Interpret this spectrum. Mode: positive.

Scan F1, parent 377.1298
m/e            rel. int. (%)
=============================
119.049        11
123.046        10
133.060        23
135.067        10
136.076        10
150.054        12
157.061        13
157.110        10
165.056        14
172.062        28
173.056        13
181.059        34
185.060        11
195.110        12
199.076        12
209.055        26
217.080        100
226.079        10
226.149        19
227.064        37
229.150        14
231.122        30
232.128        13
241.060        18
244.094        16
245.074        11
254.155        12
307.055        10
Small ions: 136.076 C8H10NO+. No formula scored well. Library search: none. RT 1.5 min.

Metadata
Organism: Staphylococcus aureus
Instrument: maXis
Medium: BHI liquid medium
Treatment: monoculture
Material: culture supernatant XAD16 extract
Method: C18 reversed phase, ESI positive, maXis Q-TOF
Setting: anaerobic culture
Strain: JE2
Dataset: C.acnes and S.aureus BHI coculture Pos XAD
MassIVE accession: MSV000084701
